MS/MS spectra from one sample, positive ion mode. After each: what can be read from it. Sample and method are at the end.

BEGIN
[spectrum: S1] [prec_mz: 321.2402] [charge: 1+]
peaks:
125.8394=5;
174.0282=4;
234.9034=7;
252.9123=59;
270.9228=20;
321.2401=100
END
Composition C18H34NaO3+; not identified further. This ion alone may not settle the call. tR 7.0 min.

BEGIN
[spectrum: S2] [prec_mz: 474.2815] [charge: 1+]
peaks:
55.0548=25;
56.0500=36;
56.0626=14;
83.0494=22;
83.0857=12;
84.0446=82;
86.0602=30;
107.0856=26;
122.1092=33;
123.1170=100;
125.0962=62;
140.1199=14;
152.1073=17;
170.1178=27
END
Ion C22H40N3O8+, likely [M+NH4]+ of C22H36N2O8; structure open. This ion alone may not settle the call. (p = 0.85). tR 7.0 min.
Peak assignments: 55.0548 C4H7+; 56.0500 C3H6N+; 83.0494 C5H7O+; 83.0857 C6H11+; 84.0446 C4H6NO+; 86.0602 C4H8NO+; 107.0856 C8H11+; 123.1170 C9H15+; 125.0962 C8H13O+; 152.1073 C9H14NO+; 170.1178 C9H16NO2+

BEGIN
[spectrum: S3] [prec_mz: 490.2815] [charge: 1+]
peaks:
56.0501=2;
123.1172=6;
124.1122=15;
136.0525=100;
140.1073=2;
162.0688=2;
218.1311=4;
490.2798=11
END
Fragments with one fitting formula: 124.1122 C8H14N+, 123.1172 C9H15+. tR 7.0 min.

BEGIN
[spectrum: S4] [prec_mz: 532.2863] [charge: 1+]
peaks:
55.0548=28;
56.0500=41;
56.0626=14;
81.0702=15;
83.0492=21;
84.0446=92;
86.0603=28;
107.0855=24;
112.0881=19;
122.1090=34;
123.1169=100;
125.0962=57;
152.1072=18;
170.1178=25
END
Fragments with one fitting formula: 170.1178 C9H16NO2+, 152.1072 C9H14NO+, 125.0962 C8H13O+, 123.1169 C9H15+, 107.0855 C8H11+, 86.0603 C4H8NO+, 84.0446 C4H6NO+, 83.0492 C5H7O+, 81.0702 C6H9+, 56.0500 C3H6N+, 55.0548 C4H7+. Possible markers: 84.0446 (glutamate or glutamine fragment). tR 7.0 min.

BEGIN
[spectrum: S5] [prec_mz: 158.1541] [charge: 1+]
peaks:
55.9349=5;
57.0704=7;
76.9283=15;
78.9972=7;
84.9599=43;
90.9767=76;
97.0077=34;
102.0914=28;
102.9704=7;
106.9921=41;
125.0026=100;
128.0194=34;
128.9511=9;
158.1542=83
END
Tentative composition C9H20NO+. This spectrum alone may not be enough to confirm it. Some main peaks are unassigned, so the spectrum may be mixed. tR 7.1 min.

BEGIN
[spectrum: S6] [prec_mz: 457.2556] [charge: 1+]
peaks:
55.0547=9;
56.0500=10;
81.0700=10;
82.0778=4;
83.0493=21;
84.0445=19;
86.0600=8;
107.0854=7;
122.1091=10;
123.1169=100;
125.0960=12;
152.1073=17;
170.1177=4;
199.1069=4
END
Tentative composition C22H37N2O8+. This ion alone may not settle the call. (p = 0.90). tR 7.0 min.
Peak assignments: 55.0547 C4H7+; 56.0500 C3H6N+; 81.0700 C6H9+; 83.0493 C5H7O+; 84.0445 C4H6NO+; 86.0600 C4H8NO+; 107.0854 C8H11+; 123.1169 C9H15+; 125.0960 C8H13O+; 152.1073 C9H14NO+; 170.1177 C9H16NO2+

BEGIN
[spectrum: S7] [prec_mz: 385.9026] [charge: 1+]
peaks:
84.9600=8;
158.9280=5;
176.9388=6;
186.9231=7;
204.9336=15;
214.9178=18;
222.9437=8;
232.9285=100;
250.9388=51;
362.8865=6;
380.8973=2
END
Likely inorganic or metal-containing ion. (p = 0.80). tR 7.0 min.

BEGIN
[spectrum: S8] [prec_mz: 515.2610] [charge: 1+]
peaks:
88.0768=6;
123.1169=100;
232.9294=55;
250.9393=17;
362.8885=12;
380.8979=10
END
Tentative composition C27H40NaO8+. (p = 0.52). tR 7.0 min.
Peak assignments: 123.1169 C9H15+

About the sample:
MS platform: Q Exactive
Study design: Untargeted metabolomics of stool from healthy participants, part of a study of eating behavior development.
Run type: blank
Method: C18 RP-UHPLC, Q Exactive, positive mode
Dataset: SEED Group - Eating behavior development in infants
